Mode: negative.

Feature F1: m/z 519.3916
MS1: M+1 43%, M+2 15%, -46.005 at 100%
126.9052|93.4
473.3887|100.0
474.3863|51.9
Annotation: Ion formula C28H55O8-; adduct and structure open. This scan alone may not settle the call. Some main peaks are unassigned, so the spectrum may be mixed. Retention 9.0 min.

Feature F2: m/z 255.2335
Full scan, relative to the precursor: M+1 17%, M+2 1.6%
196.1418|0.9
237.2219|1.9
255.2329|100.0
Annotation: Ion formula C16H31O2-; adduct and structure open. This scan alone may not settle the call. Retention 9.0 min.
Annotated peaks: 255.2329 C16H31O2- precursor; 237.2219 C16H29O- (loss of H2O)

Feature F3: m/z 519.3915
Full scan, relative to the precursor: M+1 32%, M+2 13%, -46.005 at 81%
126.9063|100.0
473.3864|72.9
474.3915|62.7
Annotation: Best ion formula, uncertain: C28H55O8-. Retention 9.0 min.
Annotated peaks: 473.3864 C27H53O6- (loss of CH2O2)

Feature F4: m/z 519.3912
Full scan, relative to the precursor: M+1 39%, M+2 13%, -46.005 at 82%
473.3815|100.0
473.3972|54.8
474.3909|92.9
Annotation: Best ion formula, uncertain: C28H55O8-. This scan alone may not settle the call. Retention 9.1 min.

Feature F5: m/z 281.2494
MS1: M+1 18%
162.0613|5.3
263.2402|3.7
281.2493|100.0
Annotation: Ion formula C18H33O2-; adduct and structure open. This scan alone may not settle the call. Retention 9.1 min.

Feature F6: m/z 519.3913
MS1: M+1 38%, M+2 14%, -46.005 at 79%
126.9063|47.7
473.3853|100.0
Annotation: Best ion formula, uncertain: C28H55O8-. Retention 9.2 min.
Annotated peaks: 473.3853 C27H53O6- (loss of CH2O2)

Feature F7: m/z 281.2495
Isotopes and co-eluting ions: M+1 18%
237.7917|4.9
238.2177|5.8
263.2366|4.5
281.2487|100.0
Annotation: Ion formula C18H33O2-; adduct and structure open. This scan alone may not settle the call. Retention 9.2 min.

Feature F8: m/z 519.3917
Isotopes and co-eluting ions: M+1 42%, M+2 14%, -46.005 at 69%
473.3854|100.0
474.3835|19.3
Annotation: Best ion formula, uncertain: C29H51N4O4-. Retention 9.3 min.
Annotated peaks: 473.3854 C28H49N4O2- (loss of CH2O2)

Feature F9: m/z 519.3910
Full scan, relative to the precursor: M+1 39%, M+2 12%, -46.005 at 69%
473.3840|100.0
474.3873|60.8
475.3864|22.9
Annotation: Best ion formula, uncertain: C28H55O8-. This scan alone may not settle the call. Retention 9.4 min.
Annotated peaks: 473.3840 C27H53O6- (loss of CH2O2)

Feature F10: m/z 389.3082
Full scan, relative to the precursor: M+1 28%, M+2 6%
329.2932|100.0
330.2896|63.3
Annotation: Ion formula C25H41O3-; adduct and structure open. This scan alone may not settle the call. Some main peaks are unassigned, so the spectrum may be mixed. Retention 9.4 min.

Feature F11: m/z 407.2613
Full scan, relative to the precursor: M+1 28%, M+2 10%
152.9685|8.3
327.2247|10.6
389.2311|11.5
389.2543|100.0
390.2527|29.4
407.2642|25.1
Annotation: Best ion formula, uncertain: C24H39O3S-. This scan alone may not settle the call. Retention 9.4 min.

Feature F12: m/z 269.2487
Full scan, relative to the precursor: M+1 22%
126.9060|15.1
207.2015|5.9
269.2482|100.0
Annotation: Ion formula C17H33O2-; adduct and structure open. This scan alone may not settle the call. Retention 9.5 min.

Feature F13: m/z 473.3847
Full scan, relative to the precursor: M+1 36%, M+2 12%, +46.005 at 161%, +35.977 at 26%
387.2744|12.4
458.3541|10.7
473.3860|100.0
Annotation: Best ion formula, uncertain: C27H53O6-. This ion alone may not settle the call. Retention 9.5 min.
Annotated peaks: 473.3860 C27H53O6- precursor; 387.2744 C21H39O6- (loss of C6H14)

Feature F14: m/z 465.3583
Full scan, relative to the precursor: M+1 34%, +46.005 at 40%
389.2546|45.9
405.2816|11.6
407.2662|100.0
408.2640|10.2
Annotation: Best ion formula, uncertain: C28H49O5-. This ion alone may not settle the call. Some main peaks are unassigned, so the spectrum may be mixed. Retention 9.5 min.

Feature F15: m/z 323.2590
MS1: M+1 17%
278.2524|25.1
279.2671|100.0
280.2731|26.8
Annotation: Ion formula C20H35O3-; adduct and structure open. This scan alone may not settle the call. Retention 9.5 min.

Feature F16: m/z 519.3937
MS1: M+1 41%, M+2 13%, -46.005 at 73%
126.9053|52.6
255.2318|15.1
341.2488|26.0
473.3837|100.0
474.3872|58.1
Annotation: Best ion formula, uncertain: C28H55O8-. Some main peaks are unassigned, so the spectrum may be mixed. Retention 9.6 min.

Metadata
Organism: Asparagopsis taxiformis
MS platform: Bruker timsTOF
Study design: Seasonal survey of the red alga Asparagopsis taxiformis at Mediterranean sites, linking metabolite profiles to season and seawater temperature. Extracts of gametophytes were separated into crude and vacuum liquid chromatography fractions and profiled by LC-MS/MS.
Sample metadata: material: gametophyte thalli; sampling year: 2022; time: Summer; site: Bat galim
Data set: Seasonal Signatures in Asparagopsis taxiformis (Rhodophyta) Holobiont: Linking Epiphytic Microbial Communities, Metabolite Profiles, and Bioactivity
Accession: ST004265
